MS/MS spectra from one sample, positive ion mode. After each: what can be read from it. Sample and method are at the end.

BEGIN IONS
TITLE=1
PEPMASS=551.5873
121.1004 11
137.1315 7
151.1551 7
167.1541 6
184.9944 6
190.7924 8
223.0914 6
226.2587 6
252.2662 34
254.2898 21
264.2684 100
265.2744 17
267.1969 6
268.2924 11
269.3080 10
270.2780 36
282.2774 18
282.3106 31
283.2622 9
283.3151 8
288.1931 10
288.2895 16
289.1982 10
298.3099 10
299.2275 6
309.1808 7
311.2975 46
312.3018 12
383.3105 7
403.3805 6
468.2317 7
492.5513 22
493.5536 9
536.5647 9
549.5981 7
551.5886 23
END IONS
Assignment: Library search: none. No confident formula. By mass alone: 167.1541 C10H19N2+, 121.1004 C9H13+. Eluted at 636 s.

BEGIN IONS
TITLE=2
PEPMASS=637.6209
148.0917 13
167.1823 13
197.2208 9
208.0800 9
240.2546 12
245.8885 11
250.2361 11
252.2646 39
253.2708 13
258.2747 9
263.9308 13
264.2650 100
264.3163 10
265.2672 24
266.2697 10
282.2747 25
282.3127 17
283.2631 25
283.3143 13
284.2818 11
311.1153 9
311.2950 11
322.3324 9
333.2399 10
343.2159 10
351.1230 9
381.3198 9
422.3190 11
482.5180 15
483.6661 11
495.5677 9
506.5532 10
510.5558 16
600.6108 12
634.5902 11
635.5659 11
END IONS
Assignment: Tentative composition C40H81N2O3+. Some main peaks are unassigned, so the spectrum may be mixed. Eluted at 735 s.

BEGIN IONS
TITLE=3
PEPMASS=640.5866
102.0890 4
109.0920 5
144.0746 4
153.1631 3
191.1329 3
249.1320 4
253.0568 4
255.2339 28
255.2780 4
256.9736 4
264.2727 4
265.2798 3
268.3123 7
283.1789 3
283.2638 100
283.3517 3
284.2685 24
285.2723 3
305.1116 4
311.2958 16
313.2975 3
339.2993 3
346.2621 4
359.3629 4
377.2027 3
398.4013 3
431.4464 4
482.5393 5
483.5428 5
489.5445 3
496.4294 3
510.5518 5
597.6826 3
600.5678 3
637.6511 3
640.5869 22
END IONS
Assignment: Tentative composition C39H78NO5+. A better scan would help confirm this. Confidence 0.73. Eluted at 649 s.
Assigned peaks: 283.2638 = C18H35O2+; 311.2958 = C20H39O2+; 640.5869 = C39H78NO5+ (precursor)

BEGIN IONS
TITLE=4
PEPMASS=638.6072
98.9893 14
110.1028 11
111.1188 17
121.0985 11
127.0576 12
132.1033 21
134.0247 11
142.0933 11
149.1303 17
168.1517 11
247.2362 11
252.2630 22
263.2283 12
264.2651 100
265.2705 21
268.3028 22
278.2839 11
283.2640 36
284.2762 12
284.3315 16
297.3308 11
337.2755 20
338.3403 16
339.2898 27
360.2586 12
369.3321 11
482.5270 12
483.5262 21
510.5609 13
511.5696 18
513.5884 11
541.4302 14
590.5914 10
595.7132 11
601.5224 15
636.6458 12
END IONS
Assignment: Tentative composition C40H80NO4+. Some main peaks are unassigned, so the spectrum may be mixed. Eluted at 709 s.

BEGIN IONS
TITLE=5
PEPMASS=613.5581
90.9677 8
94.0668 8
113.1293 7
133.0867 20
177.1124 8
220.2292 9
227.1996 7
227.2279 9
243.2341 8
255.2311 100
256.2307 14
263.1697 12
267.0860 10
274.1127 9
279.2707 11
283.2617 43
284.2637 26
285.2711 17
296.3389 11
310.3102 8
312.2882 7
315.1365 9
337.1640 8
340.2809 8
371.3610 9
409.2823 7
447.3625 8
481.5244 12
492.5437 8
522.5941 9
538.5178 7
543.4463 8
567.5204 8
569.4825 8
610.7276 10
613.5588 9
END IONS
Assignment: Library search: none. Candidate ion formulas, none certain: C41H73O3+ 0.20. By mass alone: 133.0867 C6H13O3+. Commonly read as 133.0867 (polyethylene glycol unit), though other structures fit. Eluted at 609 s.

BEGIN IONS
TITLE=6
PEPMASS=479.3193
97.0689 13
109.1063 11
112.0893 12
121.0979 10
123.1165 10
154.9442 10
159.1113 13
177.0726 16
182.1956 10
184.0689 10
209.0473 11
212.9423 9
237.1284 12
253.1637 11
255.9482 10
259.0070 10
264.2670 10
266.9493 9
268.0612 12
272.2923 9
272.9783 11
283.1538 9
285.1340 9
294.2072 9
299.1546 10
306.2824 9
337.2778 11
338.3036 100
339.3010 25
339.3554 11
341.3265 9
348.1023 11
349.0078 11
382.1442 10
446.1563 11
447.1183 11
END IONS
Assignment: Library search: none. No confident formula. By mass alone: 123.1165 C9H15+. Eluted at 352 s.

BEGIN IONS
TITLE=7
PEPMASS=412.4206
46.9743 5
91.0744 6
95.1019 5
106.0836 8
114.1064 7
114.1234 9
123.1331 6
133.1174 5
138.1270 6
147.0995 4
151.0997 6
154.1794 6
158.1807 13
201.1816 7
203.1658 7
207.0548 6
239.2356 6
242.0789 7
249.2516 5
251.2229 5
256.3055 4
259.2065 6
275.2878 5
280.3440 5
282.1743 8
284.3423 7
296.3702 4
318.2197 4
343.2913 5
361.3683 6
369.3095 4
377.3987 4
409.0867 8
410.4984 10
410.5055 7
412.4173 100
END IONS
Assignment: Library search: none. No confident formula. By mass alone: 138.1270 C9H16N+, 91.0744 C4H11O2+. Eluted at 687 s.

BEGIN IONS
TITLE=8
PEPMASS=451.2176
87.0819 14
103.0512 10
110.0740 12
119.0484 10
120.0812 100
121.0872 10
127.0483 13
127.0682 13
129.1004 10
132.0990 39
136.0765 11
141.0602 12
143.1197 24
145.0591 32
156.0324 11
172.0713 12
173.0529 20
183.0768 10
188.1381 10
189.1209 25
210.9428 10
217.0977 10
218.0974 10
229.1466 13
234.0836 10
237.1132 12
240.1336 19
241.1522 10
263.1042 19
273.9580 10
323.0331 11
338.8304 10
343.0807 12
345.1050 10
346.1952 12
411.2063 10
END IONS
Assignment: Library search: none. No confident formula. By mass alone: 136.0765 C8H10NO+, 120.0812 C8H10N+. Commonly read as 120.0812 (phenylalanine immonium), though other structures fit. Eluted at 191 s.

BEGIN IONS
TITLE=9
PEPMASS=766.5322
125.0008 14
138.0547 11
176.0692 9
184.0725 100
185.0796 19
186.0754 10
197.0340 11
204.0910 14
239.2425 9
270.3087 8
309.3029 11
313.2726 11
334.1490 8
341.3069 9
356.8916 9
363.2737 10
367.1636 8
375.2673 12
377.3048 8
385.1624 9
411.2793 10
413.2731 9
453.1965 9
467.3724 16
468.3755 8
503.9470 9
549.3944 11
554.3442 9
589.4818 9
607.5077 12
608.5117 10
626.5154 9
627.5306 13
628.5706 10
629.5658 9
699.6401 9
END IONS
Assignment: Tentative composition C41H78NNaO8P+. Another ion of the same compound would help confirm this. Confidence 0.72. Eluted at 436 s.
Assigned peaks: 138.0547 = C7H8NO2+; 176.0692 = C10H10NO2+; 185.0796 = C9H13O4+; 197.0340 = C7H11NaO3P+; 313.2726 = C19H37O3+; 367.1636 = C17H29NaO5P+; 377.3048 = C24H41O3+; 549.3944 = C29H58O7P+; 626.5154 = C40H68NO4+; 627.5306 = C39H72NaO4+; 629.5658 = C38H78O4P+

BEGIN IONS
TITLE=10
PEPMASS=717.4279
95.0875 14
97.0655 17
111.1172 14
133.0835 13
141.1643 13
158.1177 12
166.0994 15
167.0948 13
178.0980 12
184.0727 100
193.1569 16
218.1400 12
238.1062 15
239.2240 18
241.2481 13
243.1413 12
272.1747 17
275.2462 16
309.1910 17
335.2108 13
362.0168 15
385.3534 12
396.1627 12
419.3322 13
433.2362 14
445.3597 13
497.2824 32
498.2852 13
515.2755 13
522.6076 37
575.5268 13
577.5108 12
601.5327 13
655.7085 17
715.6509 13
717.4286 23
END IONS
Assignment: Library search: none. No confident formula. By mass alone: 158.1177 C8H16NO2+, 141.1643 C10H21+, 111.1172 C8H15+, 97.0655 C6H9O+. Eluted at 614 s.

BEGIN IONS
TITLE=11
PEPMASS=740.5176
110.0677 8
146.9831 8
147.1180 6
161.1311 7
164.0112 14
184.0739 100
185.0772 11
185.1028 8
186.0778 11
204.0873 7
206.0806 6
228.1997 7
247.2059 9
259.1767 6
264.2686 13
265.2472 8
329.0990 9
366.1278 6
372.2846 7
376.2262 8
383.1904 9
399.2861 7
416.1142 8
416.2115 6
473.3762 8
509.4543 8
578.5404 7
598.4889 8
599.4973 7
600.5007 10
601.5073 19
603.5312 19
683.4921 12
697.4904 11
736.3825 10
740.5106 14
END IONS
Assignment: Tentative composition C41H75NO8P+. A better scan would help confirm this. Confidence 0.69. Eluted at 484 s.
Assigned peaks: 146.9831 = C4H4O4P+; 164.0112 = C4H7NO4P+; 184.0739 = C5H15NO4P+; 204.0873 = C8H14NO5+; 206.0806 = C11H12NO3+; 247.2059 = C17H27O+; 264.2686 = C18H34N+; 399.2861 = C19H44O6P+; 473.3762 = C27H54O4P+; 509.4543 = C32H61O4+; 600.5007 = C38H66NO4+; 603.5312 = C39H71O4+; 683.4921 = C38H70NO7P+•

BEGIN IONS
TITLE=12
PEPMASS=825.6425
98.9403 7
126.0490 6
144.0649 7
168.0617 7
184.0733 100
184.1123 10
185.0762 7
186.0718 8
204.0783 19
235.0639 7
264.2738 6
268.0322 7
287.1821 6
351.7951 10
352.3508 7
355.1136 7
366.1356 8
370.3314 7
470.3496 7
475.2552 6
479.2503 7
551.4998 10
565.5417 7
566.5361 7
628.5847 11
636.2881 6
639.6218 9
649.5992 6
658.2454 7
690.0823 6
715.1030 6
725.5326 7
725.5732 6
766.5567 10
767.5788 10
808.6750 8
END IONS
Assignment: Tentative composition C47H90N2O7P+. Eluted at 441 s.
Assigned peaks: 144.0649 = C6H10NO3+; 184.0733 = C5H15NO4P+; 184.1123 = C13H14N+; 204.0783 = C8H15NO3P+; 370.3314 = C22H44NO3+; 475.2552 = C22H40N2O7P+; 551.4998 = C35H67O4+; 725.5732 = C45H78N2O3P+

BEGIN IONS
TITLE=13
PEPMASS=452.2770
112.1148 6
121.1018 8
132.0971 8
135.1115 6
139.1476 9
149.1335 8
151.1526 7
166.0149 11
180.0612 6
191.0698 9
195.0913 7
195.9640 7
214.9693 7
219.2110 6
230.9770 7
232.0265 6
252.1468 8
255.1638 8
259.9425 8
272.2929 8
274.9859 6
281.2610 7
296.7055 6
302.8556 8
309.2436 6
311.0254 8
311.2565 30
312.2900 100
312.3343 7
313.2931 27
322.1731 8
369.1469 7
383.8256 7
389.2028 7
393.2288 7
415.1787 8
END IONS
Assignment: Tentatively the lipid LPE 16:1 (C21H42NO7P, [M+H]+). Confidence 0.57. Eluted at 345 s.
Assigned peaks: 121.1018 = C9H13+; 139.1476 = C10H19+; 191.0698 = C11H11O3+; 219.2110 = C16H27+; 272.2929 = C17H38NO+; 309.2436 = C19H33O3+; 311.2565 = C19H35O3+; 312.2900 = C19H38NO2+

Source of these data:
Organism listed for the study: Pseudomonas aeruginosa group
Instrument: maXis
Run details: health: cystic fibrosis; setting: pH 7.5; material: sputum culture in artificial CF medium
Title: WinCF pH Experiments
Accession: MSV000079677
